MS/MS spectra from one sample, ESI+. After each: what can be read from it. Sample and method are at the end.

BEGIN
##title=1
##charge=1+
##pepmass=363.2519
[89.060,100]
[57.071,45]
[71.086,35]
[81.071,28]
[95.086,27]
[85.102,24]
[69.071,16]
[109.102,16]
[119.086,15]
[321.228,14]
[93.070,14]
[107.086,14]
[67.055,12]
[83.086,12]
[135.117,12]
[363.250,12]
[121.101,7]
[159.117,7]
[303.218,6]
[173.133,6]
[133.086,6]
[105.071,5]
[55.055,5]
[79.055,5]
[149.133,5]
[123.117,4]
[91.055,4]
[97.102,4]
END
Small ions: 159.117 C12H15+, 133.086 C6H13O3+, 119.086 C9H11+, 109.102 C8H13+, 107.086 C8H11+, 95.086 C7H11+, 93.070 C7H9+, 89.060 C4H9O2+, 85.102 C6H13+, 83.086 C6H11+, 81.071 C6H9+, 71.086 C5H11+, 69.071 C5H9+, 67.055 C5H7+, 57.071 C4H9+, 55.055 C4H7+. Often a marker: 89.060 (polyethylene glycol unit); isomers are possible. No formula scored well. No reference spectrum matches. Retention 6.8 min.

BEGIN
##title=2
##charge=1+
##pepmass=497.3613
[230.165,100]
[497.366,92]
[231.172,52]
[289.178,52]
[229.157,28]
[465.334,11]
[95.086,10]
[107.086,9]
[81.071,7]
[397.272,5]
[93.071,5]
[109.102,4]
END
Small ions: 107.086 C8H11+, 95.086 C7H11+. No formula scored well. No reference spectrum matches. Retention 6.8 min.

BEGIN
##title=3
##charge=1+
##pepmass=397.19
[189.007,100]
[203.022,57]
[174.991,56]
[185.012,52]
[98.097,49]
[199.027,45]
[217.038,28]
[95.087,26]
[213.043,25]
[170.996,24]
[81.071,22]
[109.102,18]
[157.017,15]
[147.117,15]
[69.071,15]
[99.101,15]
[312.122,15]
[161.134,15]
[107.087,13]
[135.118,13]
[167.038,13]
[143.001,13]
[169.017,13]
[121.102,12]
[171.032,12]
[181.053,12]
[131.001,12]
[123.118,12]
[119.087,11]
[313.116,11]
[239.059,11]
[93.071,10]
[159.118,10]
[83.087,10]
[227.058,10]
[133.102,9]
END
Small ions: 161.134 C12H17+, 147.117 C11H15+, 123.118 C9H15+, 109.102 C8H13+, 93.071 C7H9+. No formula scored well. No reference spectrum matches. Retention 6.8 min.

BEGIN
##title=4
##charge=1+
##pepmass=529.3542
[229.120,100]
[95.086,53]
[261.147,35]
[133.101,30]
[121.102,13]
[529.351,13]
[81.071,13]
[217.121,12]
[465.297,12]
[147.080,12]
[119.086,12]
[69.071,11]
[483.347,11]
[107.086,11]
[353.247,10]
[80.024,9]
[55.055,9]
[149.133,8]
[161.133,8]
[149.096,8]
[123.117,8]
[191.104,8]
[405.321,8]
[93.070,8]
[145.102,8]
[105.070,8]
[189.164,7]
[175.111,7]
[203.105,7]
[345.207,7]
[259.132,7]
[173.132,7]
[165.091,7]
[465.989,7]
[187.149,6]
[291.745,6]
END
Small ions: 173.132 C13H17+, 161.133 C12H17+, 149.133 C11H17+, 145.102 C11H13+, 133.101 C10H13+, 123.117 C9H15+, 119.086 C9H11+, 107.086 C8H11+, 105.070 C8H9+, 95.086 C7H11+, 93.070 C7H9+, 81.071 C6H9+, 80.024 C3H2N3+, 69.071 C5H9+, 55.055 C4H7+. No formula scored well. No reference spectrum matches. Retention 6.8 min.

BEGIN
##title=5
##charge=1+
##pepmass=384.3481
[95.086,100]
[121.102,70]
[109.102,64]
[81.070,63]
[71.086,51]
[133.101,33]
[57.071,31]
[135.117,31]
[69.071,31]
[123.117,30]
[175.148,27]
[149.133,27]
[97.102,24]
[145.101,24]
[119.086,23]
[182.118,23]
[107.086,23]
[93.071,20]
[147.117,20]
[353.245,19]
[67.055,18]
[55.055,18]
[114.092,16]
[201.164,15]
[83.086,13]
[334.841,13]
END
Small ions: 149.133 C11H17+, 147.117 C11H15+, 145.101 C11H13+, 133.101 C10H13+, 123.117 C9H15+, 119.086 C9H11+, 114.092 C6H12NO+, 109.102 C8H13+, 107.086 C8H11+, 97.102 C7H13+, 95.086 C7H11+, 93.071 C7H9+, 83.086 C6H11+, 81.070 C6H9+, 71.086 C5H11+, 69.071 C5H9+, 67.055 C5H7+, 57.071 C4H9+, 55.055 C4H7+. No formula scored well. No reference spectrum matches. Retention 6.9 min.

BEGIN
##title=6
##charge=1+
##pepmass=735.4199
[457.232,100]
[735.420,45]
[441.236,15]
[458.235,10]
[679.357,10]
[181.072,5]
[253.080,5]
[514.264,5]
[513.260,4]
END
No formula scored well. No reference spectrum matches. Retention 6.9 min.

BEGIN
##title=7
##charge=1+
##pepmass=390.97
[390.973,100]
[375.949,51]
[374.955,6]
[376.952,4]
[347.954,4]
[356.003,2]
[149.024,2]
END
Likely inorganic or metal-containing ion. Retention 6.9 min.

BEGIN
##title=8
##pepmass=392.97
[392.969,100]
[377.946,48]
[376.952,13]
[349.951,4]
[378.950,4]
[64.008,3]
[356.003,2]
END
Likely inorganic or metal-containing ion. Retention 6.9 min.

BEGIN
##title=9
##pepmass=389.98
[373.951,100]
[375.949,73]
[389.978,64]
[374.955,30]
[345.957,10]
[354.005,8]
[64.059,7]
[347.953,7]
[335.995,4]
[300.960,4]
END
Likely inorganic or metal-containing ion. Retention 6.9 min.

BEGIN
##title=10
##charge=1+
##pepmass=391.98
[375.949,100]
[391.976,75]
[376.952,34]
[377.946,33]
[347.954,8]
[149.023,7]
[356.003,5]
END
Likely inorganic or metal-containing ion. Retention 6.9 min.

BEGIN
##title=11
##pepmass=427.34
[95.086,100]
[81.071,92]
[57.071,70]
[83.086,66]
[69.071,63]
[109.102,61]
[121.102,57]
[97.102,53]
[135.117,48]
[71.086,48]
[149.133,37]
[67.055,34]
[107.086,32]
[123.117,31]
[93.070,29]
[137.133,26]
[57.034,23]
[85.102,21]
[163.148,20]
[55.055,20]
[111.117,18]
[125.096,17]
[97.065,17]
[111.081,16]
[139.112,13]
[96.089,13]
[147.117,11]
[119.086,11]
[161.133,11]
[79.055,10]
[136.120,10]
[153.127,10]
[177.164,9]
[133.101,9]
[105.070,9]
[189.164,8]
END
Small ions: 163.148 C12H19+, 161.133 C12H17+, 149.133 C11H17+, 147.117 C11H15+, 139.112 C9H15O+, 137.133 C10H17+, 133.101 C10H13+, 125.096 C8H13O+, 123.117 C9H15+, 119.086 C9H11+, 111.117 C8H15+, 111.081 C7H11O+, 109.102 C8H13+, 107.086 C8H11+, 105.070 C8H9+, 97.102 C7H13+, 97.065 C6H9O+, 95.086 C7H11+, 93.070 C7H9+, 85.102 C6H13+, 83.086 C6H11+, 81.071 C6H9+, 79.055 C6H7+, 71.086 C5H11+, 69.071 C5H9+, 67.055 C5H7+, 57.071 C4H9+, 57.034 C3H5O+, 55.055 C4H7+. No formula scored well. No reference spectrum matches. Retention 7.0 min.

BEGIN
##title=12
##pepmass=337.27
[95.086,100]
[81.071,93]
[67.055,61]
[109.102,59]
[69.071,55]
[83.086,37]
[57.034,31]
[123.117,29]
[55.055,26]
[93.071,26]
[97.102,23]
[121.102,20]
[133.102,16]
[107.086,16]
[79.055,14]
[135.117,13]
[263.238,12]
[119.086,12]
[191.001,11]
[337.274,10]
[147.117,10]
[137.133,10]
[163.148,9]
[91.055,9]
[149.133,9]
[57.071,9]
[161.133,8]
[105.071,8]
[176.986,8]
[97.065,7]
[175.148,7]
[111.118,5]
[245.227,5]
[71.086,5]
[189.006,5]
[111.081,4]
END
Small ions: 137.133 C10H17+, 133.102 C10H13+, 123.117 C9H15+, 119.086 C9H11+, 111.118 C8H15+, 109.102 C8H13+, 107.086 C8H11+, 105.071 C8H9+, 97.102 C7H13+, 97.065 C6H9O+, 95.086 C7H11+, 93.071 C7H9+, 91.055 C7H7+, 83.086 C6H11+, 81.071 C6H9+, 79.055 C6H7+, 69.071 C5H9+, 67.055 C5H7+. No formula scored well. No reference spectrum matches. Retention 7.0 min.

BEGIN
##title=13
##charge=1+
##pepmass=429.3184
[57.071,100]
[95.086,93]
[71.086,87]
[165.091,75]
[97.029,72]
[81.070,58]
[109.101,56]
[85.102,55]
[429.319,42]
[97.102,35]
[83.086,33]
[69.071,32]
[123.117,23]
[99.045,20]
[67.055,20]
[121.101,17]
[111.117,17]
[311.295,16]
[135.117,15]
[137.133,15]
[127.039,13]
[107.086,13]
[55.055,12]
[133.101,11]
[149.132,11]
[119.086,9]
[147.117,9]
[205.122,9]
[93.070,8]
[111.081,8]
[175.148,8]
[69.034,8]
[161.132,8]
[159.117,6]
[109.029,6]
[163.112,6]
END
Small ions: 163.112 C11H15O+, 161.132 C12H17+, 159.117 C12H15+, 149.132 C11H17+, 147.117 C11H15+, 137.133 C10H17+, 133.101 C10H13+, 127.039 C6H7O3+, 123.117 C9H15+, 119.086 C9H11+, 111.117 C8H15+, 111.081 C7H11O+, 109.101 C8H13+, 109.029 C6H5O2+, 107.086 C8H11+, 99.045 C5H7O2+, 97.102 C7H13+, 97.029 C5H5O2+, 95.086 C7H11+, 93.070 C7H9+, 85.102 C6H13+, 83.086 C6H11+, 81.070 C6H9+, 71.086 C5H11+, 69.071 C5H9+, 69.034 C4H5O+, 67.055 C5H7+, 57.071 C4H9+, 55.055 C4H7+. No formula scored well. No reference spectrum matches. Retention 7.0 min.

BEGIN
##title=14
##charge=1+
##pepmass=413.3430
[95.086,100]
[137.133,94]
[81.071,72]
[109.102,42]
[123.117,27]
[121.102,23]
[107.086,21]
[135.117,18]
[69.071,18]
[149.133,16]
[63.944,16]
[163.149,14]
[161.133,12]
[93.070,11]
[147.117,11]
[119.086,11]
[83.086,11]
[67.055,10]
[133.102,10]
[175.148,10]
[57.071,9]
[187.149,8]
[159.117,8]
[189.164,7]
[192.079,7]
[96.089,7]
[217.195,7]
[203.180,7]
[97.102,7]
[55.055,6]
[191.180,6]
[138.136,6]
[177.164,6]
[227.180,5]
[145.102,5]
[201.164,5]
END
Small ions: 163.149 C12H19+, 161.133 C12H17+, 159.117 C12H15+, 149.133 C11H17+, 147.117 C11H15+, 137.133 C10H17+, 133.102 C10H13+, 123.117 C9H15+, 119.086 C9H11+, 109.102 C8H13+, 107.086 C8H11+, 97.102 C7H13+, 95.086 C7H11+, 93.070 C7H9+, 83.086 C6H11+, 81.071 C6H9+, 69.071 C5H9+, 67.055 C5H7+, 57.071 C4H9+, 55.055 C4H7+. No formula scored well. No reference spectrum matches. Retention 7.0 min.

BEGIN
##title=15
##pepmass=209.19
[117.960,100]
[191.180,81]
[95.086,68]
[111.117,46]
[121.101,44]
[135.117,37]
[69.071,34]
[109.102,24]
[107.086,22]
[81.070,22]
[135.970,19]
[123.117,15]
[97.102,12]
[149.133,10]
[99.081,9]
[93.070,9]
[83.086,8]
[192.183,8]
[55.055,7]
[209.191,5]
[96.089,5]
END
Small ions: 149.133 C11H17+, 123.117 C9H15+, 111.117 C8H15+, 109.102 C8H13+, 107.086 C8H11+, 99.081 C6H11O+, 97.102 C7H13+, 95.086 C7H11+, 93.070 C7H9+, 83.086 C6H11+, 81.070 C6H9+, 69.071 C5H9+, 55.055 C4H7+. No formula scored well. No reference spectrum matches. Retention 7.0 min.

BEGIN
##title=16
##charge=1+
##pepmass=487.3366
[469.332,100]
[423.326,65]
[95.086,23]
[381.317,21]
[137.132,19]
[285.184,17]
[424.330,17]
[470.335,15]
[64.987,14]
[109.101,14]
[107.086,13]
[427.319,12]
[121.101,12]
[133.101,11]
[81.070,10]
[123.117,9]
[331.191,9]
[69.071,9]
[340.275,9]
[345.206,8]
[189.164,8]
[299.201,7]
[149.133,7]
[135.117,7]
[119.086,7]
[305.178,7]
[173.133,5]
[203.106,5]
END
Small ions: 149.133 C11H17+, 137.132 C10H17+, 133.101 C10H13+, 123.117 C9H15+, 119.086 C9H11+, 109.101 C8H13+, 107.086 C8H11+, 95.086 C7H11+, 81.070 C6H9+, 69.071 C5H9+. No formula scored well. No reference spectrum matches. Retention 7.1 min.

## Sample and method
Source: Euphorbiaceae
Mass spectrometer: Q-Exactive Plus
Preparation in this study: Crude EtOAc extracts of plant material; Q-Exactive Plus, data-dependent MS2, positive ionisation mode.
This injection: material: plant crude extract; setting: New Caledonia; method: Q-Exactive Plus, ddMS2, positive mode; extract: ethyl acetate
Dataset: New Caledonian Euphorbiaceae part1
MassIVE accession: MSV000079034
